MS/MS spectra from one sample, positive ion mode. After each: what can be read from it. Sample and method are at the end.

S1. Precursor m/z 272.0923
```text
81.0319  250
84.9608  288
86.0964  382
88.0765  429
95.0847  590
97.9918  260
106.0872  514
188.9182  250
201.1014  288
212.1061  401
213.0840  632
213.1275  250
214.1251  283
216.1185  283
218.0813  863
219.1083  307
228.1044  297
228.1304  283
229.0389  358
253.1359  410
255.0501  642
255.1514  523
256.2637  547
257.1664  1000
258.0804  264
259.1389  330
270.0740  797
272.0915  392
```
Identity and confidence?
Small ions: 106.0872 C4H12NO2+, 88.0765 C4H10NO+, 86.0964 C5H12N+. Often a marker: 86.0964 (leucine or isoleucine immonium); isomers are possible. Formula: undetermined. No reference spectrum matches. Retention time: 26.2 min.

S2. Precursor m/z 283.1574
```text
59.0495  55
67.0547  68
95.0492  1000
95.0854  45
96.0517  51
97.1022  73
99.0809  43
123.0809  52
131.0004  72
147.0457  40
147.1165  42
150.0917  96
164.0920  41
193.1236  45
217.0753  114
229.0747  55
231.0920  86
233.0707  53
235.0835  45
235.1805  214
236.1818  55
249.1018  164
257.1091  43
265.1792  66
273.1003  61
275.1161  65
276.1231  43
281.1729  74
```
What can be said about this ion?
Ion formula probably C15H23O5+. Estimated probability 0.74. Retention time: 26.4 min.
Peak formulas, by exact mass: m/z 193.1236 C12H17O2+ loss of C3H6O3 | m/z 147.1165 C11H15+ loss of C4H8O5 | m/z 123.0809 C8H11O+ loss of C7H12O4 | m/z 99.0809 C6H11O+ loss of C9H12O4 | m/z 97.1022 C7H13+ loss of C8H10O5 | m/z 95.0854 C7H11+ loss of C8H12O5 | m/z 95.0492 C6H7O+ loss of C9H16O4 | m/z 67.0547 C5H7+ | m/z 59.0495 C3H7O+

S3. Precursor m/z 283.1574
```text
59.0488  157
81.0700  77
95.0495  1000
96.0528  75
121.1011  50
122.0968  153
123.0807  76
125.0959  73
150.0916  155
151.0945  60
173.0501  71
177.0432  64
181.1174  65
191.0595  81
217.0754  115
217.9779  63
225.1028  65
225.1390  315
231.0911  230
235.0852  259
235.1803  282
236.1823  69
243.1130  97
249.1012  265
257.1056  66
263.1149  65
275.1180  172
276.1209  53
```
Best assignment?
Reads as metal adduct ion. Estimated probability 0.59. Retention time: 26.6 min.

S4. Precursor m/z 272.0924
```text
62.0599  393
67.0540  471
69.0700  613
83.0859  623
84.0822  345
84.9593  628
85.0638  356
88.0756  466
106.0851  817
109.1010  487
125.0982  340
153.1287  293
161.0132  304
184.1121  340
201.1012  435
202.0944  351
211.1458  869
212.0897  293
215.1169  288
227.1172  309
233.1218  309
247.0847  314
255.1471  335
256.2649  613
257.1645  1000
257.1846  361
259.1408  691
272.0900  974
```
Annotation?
Small ions: 88.0756 C4H10NO+, 69.0700 C5H9+, 67.0540 C5H7+, 62.0599 C2H8NO+. Formula: undetermined. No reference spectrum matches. Retention time: 26.3 min.

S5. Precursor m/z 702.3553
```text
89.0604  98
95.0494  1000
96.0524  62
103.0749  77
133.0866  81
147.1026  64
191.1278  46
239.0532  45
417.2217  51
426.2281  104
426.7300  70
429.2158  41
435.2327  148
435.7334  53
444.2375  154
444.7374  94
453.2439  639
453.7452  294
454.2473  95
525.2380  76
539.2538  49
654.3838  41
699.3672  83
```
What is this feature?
Small ions: 133.0866 C6H13O3+, 89.0604 C4H9O2+. Formula: undetermined. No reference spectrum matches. Retention time: 26.4 min.

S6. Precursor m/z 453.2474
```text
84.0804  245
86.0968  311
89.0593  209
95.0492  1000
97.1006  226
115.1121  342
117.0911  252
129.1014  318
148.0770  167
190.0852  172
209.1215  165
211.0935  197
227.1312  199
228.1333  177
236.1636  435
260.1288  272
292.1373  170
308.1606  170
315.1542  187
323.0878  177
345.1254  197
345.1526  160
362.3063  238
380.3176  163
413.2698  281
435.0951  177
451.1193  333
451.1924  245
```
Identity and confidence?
Small ions: 97.1006 C7H13+, 89.0593 C4H9O2+, 86.0968 C5H12N+, 84.0804 C5H10N+. Often a marker: 89.0593 (polyethylene glycol unit), 86.0968 (leucine or isoleucine immonium), 84.0804 (lysine or pipecolate immonium); isomers are possible. Formula: undetermined. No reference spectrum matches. Retention time: 26.8 min.

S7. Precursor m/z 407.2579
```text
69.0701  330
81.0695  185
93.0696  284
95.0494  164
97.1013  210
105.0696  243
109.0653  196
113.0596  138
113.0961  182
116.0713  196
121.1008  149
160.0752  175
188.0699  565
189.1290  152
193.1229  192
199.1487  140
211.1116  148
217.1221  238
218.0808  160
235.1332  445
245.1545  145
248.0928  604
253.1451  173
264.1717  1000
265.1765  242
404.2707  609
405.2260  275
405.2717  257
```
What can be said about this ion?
Small ions: 121.1008 C9H13+, 116.0713 C5H10NO2+, 105.0696 C8H9+, 97.1013 C7H13+, 93.0696 C7H9+, 81.0695 C6H9+, 69.0701 C5H9+. Formula: undetermined. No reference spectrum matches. Retention time: 26.8 min.

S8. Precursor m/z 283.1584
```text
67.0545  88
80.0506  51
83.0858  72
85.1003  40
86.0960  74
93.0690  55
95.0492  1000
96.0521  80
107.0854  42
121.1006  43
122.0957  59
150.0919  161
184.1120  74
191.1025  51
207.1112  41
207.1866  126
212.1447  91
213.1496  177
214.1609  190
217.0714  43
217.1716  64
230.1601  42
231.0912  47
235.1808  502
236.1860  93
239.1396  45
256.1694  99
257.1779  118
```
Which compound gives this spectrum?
Small ions: 150.0919 C9H12NO+, 86.0960 C5H12N+, 83.0858 C6H11+, 80.0506 C5H6N+, 67.0545 C5H7+. Tentative formulas, best first: C14H24N2O2P+ (score 0.08, explains 74%). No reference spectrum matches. Retention time: 27.2 min.

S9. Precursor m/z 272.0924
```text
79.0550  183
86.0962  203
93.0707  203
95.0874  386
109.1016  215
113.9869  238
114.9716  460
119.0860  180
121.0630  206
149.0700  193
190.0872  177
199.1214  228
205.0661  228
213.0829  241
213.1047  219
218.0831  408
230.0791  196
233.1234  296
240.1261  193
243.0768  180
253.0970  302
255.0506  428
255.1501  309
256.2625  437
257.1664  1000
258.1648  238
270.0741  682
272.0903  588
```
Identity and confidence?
Mass differences fit C2H2O to 230.0791. Small ions: 119.0860 C9H11+, 93.0707 C7H9+, 86.0962 C5H12N+, 79.0550 C6H7+. Often a marker: 86.0962 (leucine or isoleucine immonium); isomers are possible. Formula: undetermined. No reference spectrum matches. Retention time: 26.3 min.

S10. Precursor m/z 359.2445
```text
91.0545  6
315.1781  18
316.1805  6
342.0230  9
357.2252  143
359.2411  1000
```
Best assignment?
Tentative formulas, best first: C19H35O6+ (score 0.19, explains 71%). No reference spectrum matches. Retention time: 27.1 min.

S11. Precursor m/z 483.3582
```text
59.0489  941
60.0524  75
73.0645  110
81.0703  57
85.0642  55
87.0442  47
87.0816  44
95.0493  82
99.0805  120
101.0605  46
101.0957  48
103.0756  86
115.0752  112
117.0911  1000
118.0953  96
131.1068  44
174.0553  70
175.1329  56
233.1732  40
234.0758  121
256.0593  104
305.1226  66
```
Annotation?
Likely PPG (8), CC(O)COC(C)COC(C)COC(C)COC(C)COC(C)COC(C)COC(C)CO (C24H50O9, [M+H]+). Class: Organooxygen compounds. Estimated probability 0.76. Retention time: 26.5 min.
Peak formulas, by exact mass: m/z 233.1732 C12H25O4+ | m/z 175.1329 C9H19O3+ | m/z 131.1068 C7H15O2+ | m/z 117.0911 C6H13O2+ | m/z 115.0752 C6H11O2+ | m/z 103.0756 C5H11O2+ from *C(C)OCC(C)O | m/z 101.0957 C6H13O+ | m/z 101.0605 C5H9O2+ | m/z 99.0805 C6H11O+ | m/z 95.0493 C6H7O+ | m/z 87.0816 C5H11O+ | m/z 87.0442 C4H7O2+ | m/z 85.0642 C5H9O+ | m/z 81.0703 C6H9+ | m/z 73.0645 C4H9O+ | m/z 59.0489 C3H7O+
Chance of each structure for C24H50O9 [M+H]+: PPG (8), CC(O)COC(C)COC(C)COC(C)COC(C)COC(C)COC(C)COC(C)CO, p=76% | CC(O)COCC(C)OC(C)(C)OC(C)COCC(C)OC(C)(C)OC(C)COCC(C)O, p=4% | not listed, p=20%

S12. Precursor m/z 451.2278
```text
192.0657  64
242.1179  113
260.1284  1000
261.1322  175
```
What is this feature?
Likely formula C26H30N2O5 ([M+H]+, ion C26H31N2O5+). Estimated probability 0.86. Retention time: 27.1 min.
Peak formulas, by exact mass: m/z 260.1284 C15H18NO3+ loss of C11H13NO2 | m/z 242.1179 C15H16NO2+ | m/z 192.0657 C10H10NO3+

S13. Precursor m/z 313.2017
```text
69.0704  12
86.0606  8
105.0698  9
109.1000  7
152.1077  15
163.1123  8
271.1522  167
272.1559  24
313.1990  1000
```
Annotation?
Likely formula C15H30O5 ([M+Na]+, ion C15H30NaO5+). Another ion of the same compound would help confirm this. Estimated probability 0.74. Retention time: 27.0 min.
Peak formulas, by exact mass: m/z 313.1990 precursor | m/z 271.1522 C12H24NaO5+ loss of C3H6 | m/z 163.1123 C11H15O+ loss of C4H15NaO4 | m/z 105.0698 C8H9+ | m/z 69.0704 C5H9+

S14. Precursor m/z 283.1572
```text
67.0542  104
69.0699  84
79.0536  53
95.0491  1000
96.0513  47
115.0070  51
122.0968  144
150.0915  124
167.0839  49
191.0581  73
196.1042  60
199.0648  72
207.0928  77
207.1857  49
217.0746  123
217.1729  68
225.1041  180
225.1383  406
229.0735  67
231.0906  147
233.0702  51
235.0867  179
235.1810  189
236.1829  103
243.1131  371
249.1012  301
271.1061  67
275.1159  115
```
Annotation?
Reads as metal adduct ion. Estimated probability 0.59. Retention time: 26.7 min.

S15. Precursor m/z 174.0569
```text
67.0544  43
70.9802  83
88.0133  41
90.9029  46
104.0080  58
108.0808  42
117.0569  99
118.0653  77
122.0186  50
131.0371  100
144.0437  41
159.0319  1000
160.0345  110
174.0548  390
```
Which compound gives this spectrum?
Likely formula C10H7NO2 ([M+H]+, ion C10H8NO2+). A better scan would help confirm this. Estimated probability 0.86. Retention time: 26.5 min.
Peak formulas, by exact mass: m/z 174.0548 precursor | m/z 159.0319 C9H5NO2+• | m/z 144.0437 C9H6NO+ loss of CH2O | m/z 131.0371 C8H5NO+• | m/z 118.0653 C8H8N+ loss of C2O2

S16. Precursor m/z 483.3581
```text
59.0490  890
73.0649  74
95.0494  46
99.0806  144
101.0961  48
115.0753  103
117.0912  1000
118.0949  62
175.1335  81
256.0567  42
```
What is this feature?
Likely PPG (8), CC(O)COC(C)COC(C)COC(C)COC(C)COC(C)COC(C)COC(C)CO (C24H50O9, [M+H]+). Class: Organooxygen compounds. Estimated probability 0.78. Retention time: 26.6 min.
Peak formulas, by exact mass: m/z 175.1335 C9H19O3+ | m/z 117.0912 C6H13O2+ | m/z 115.0753 C6H11O2+ | m/z 101.0961 C6H13O+ | m/z 99.0806 C6H11O+ | m/z 95.0494 C6H7O+ | m/z 73.0649 C4H9O+ | m/z 59.0490 C3H7O+
Chance of each structure for C24H50O9 [M+H]+: PPG (8), CC(O)COC(C)COC(C)COC(C)COC(C)COC(C)COC(C)COC(C)CO, p=78% | CC(O)COCC(C)OC(C)(C)OC(C)COCC(C)OC(C)(C)OC(C)COCC(C)O, p=4% | not listed, p=18%

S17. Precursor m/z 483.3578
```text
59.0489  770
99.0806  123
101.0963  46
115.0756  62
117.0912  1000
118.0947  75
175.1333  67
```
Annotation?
Likely PPG (8), CC(O)COC(C)COC(C)COC(C)COC(C)COC(C)COC(C)COC(C)CO (C24H50O9, [M+H]+). Class: Organooxygen compounds. Estimated probability 0.80. Retention time: 26.9 min.
Peak formulas, by exact mass: m/z 175.1333 C9H19O3+ | m/z 117.0912 C6H13O2+ | m/z 115.0756 C6H11O2+ | m/z 101.0963 C6H13O+ | m/z 99.0806 C6H11O+ | m/z 59.0489 C3H7O+
Chance of each structure for C24H50O9 [M+H]+: PPG (8), CC(O)COC(C)COC(C)COC(C)COC(C)COC(C)COC(C)COC(C)CO, p=80% | CC(O)COCC(C)OC(C)(C)OC(C)COCC(C)OC(C)(C)OC(C)COCC(C)O, p=4% | not listed, p=16%

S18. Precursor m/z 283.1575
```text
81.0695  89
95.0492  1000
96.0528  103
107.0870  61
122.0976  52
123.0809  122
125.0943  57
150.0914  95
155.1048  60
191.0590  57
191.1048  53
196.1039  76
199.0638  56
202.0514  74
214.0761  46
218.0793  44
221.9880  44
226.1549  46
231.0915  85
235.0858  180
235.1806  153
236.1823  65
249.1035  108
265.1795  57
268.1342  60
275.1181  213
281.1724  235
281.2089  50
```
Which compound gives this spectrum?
Ion formula probably C15H23O5+. A better scan would help confirm this. Estimated probability 0.72. Retention time: 26.4 min.
Peak formulas, by exact mass: m/z 123.0809 C8H11O+ loss of C7H12O4 | m/z 95.0492 C6H7O+ loss of C9H16O4 | m/z 81.0695 C6H9+

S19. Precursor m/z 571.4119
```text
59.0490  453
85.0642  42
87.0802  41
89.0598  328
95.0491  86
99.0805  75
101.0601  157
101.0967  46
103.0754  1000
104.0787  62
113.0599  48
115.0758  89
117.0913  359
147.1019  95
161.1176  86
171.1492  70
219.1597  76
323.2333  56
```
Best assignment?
Likely formula C28H58O11 ([M+H]+, ion C28H59O11+). Estimated probability 0.76. Retention time: 26.4 min.
Peak formulas, by exact mass: m/z 219.1597 C11H23O4+ | m/z 161.1176 C8H17O3+ | m/z 147.1019 C7H15O3+ | m/z 117.0913 C6H13O2+ | m/z 115.0758 C6H11O2+ | m/z 113.0599 C6H9O2+ | m/z 103.0754 C5H11O2+ | m/z 101.0967 C6H13O+ | m/z 101.0601 C5H9O2+ | m/z 99.0805 C6H11O+ | m/z 95.0491 C6H7O+ | m/z 89.0598 C4H9O2+ | m/z 87.0802 C5H11O+ | m/z 85.0642 C5H9O+ | m/z 59.0490 C3H7O+

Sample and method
Sample origin: Nocardia
Acquired on: maXis
Preparation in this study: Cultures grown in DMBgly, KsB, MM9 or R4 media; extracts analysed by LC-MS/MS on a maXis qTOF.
Medium: MM9
Strain: IFM0406
Project: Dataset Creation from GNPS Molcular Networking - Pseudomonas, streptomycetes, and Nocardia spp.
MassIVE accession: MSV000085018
